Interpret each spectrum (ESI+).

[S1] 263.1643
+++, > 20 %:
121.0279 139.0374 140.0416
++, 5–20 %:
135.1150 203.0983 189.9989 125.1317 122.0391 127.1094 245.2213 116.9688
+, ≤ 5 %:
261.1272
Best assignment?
Fragments: 139.0374 C7H7O3+, 135.1150 C10H15+, 125.1317 C9H17+, 121.0279 C7H5O2+. Tentatively Homosalate, CC1CC(OC(=O)c2ccccc2O)CC(C)(C)C1 (C16H22O3, [M+H]+). Confidence 0.55. Observed at 7.4 min.
Ranked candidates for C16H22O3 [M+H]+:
- Homosalate, CC1CC(OC(=O)c2ccccc2O)CC(C)(C)C1: 55%
- [(E)-non-6-enyl] 4-hydroxybenzoate, CCC=CCCCCCOC(=O)c1ccc(O)cc1: 20%
- none of these: 25%

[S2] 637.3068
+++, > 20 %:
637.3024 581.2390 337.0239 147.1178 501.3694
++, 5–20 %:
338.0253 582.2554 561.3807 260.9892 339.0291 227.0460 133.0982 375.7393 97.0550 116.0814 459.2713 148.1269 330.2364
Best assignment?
Losses from the precursor: C4H8 to 581.2390. Tentatively Neomycin, NCC1OC(OC2C(CO)OC(OC3C(O)C(N)CC(N)C3OC3OC(CN)C(O)C(O)C3N)C2O)C(N)C(O)C1O or a related isomer (C23H46N6O13, [M+Na]+). This scan alone may not settle the call. Confidence 0.53. Observed at 7.5 min.
Ranked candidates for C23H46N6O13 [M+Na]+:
- Neomycin, NCC1OC(OC2C(CO)OC(OC3C(O)C(N)CC(N)C3OC3OC(CN)C(O)C(O)C3N)C2O)C(N)C(O)C1O: 53%
- none of these: 47%

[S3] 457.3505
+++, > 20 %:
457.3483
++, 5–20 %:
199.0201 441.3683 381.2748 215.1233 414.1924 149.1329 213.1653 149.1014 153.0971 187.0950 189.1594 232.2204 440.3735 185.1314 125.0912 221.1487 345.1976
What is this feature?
Best ion formula, uncertain: C24H50NaO6+. Another ion of the same compound would help confirm this. Observed at 7.5 min.

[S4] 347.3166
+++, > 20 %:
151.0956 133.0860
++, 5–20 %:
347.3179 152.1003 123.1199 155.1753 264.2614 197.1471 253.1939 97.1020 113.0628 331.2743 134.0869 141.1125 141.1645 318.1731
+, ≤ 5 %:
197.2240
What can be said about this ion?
Tentatively 2-[2-(2-tetradecoxyethoxy)ethoxy]ethanol, CCCCCCCCCCCCCCOCCOCCOCCO or a related isomer (C20H42O4, [M+H]+). Confidence 0.60. Observed at 7.4 min.
Ranked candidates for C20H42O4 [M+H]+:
- 2-[2-(2-tetradecoxyethoxy)ethoxy]ethanol, CCCCCCCCCCCCCCOCCOCCOCCO: 60%
- none of these: 40%

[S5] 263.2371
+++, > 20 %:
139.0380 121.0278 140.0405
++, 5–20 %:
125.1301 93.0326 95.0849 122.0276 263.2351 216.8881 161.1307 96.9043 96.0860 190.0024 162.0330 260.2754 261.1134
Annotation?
Ion formula C18H31O+; adduct and structure open. This scan alone may not settle the call. Much of the strong signal is not assigned to this ion. Observed at 7.4 min.

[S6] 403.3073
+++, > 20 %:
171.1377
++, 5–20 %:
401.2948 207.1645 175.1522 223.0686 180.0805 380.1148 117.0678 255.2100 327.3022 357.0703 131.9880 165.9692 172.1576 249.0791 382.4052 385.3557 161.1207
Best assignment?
Tentatively Triethylene glycol bis(2-ethylhexanoate), CCCCC(CC)C(=O)OCCOCCOCCOC(=O)C(CC)CCCC or a related isomer (C22H42O6, [M+H]+). This scan alone may not settle the call. Confidence 0.58. Observed at 7.4 min.
Ranked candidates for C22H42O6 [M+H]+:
- Triethylene glycol bis(2-ethylhexanoate), CCCCC(CC)C(=O)OCCOCCOCCOC(=O)C(CC)CCCC: 40%
- CCCCC(CC)C(=O)OC(C)OCCOC(C)OC(=O)C(CC)CCCC: 4%
- none of these: 56%

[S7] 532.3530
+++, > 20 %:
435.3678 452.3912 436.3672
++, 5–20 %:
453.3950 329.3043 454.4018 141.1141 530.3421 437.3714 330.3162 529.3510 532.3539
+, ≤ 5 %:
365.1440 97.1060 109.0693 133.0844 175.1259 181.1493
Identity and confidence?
Best ion formula, uncertain: C24H54NO9S+. This scan alone may not settle the call. Confidence 0.73. Observed at 7.4 min.
Ranked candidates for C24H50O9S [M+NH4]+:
- CCCCCCCCCCCCCCOCCOCCOCCOCCOCCOS(=O)(=O)O: 33%
- none of these: 67%

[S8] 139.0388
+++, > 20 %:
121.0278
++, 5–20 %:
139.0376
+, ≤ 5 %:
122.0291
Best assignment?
Losses from the precursor: H2O to 121.0278. C7H7O3+; most likely C7H6O3 as [M+H]+. No structure assigned. Confidence 0.82. Observed at 7.4 min.
Ranked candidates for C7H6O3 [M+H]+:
- Salicylic acid, O=C(O)c1ccccc1O: 37%
- none of these: 63%

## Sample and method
Organism: Homo sapiens
Instrument: maXis
Study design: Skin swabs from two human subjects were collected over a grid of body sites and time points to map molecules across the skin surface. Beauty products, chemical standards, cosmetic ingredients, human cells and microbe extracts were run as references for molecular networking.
Material: skin swab
Title: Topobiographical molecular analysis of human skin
